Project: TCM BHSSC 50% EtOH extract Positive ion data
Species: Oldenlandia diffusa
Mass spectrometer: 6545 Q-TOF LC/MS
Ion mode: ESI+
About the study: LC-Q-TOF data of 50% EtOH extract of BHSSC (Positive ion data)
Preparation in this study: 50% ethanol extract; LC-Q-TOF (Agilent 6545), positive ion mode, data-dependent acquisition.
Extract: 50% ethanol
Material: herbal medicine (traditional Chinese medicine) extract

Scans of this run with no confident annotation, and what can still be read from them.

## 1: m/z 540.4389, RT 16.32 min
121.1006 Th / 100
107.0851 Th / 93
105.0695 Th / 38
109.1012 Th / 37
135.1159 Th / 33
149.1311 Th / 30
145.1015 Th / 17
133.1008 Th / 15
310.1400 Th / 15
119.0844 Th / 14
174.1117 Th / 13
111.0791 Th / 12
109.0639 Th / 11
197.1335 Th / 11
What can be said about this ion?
Small ions: 145.1015 C11H13+, 109.1012 C8H13+, 107.0851 C8H11+, 105.0695 C8H9+.

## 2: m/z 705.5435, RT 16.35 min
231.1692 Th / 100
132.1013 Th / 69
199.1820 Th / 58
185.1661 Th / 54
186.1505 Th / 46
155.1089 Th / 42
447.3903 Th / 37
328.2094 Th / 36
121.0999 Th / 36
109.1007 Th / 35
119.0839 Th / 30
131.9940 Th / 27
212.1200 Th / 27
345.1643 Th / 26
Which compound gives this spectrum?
Small ions: 109.1007 C8H13+.

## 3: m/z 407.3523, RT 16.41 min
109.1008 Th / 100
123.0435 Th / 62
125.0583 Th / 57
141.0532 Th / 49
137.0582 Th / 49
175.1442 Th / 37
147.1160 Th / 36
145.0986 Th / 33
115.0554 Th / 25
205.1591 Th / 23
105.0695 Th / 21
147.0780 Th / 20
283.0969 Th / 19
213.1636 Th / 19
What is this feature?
Small ions: 109.1008 C8H13+, 105.0695 C8H9+.

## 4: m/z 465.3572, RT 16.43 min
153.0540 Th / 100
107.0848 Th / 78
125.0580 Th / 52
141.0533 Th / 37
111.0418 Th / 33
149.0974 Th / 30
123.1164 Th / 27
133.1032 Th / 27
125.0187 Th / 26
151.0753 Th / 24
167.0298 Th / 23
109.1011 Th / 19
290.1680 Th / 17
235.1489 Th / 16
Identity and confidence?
Tentative composition C28H49O5+.
Fragment ions: 107.0848 C8H11+; 109.1011 C8H13+; 123.1164 C9H15+; 125.0580 C7H9O2+; 141.0533 C7H9O3+; 151.0753 C9H11O2+; 153.0540 C8H9O3+; 235.1489 C18H19+
Possible structures for C28H48O5 [M+H]+ (probability): Castasterone, CC(C)C(C)C(O)C(O)C(C)C1CCC2C3CC(=O)C4CC(O)C(O)CC4(C)C3CCC12C 0.19; other 0.81

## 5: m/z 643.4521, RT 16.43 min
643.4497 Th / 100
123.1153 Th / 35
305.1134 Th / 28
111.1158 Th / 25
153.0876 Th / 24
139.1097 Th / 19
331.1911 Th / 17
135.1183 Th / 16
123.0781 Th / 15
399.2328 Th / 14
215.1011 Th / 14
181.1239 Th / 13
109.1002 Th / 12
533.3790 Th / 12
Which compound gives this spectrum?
Small ions: 111.1158 C8H15+.

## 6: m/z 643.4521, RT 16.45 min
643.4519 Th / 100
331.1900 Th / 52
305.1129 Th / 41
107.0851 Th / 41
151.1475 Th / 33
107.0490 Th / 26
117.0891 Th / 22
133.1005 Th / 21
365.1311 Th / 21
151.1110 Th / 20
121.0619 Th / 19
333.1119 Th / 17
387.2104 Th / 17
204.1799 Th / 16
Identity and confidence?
Small ions: 151.1475 C11H19+, 107.0851 C8H11+.

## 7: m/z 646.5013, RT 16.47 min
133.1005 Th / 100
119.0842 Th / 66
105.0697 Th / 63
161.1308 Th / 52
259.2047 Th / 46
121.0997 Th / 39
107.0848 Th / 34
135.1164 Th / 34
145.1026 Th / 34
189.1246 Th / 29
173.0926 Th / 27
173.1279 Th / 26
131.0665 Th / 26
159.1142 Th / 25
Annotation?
Small ions: 135.1164 C10H15+, 105.0697 C8H9+.

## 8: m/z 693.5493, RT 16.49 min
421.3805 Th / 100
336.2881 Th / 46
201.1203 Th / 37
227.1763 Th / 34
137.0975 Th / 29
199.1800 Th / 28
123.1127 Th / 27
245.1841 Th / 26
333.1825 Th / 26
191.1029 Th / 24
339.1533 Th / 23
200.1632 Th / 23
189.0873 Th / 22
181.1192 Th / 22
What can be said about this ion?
Unassigned.
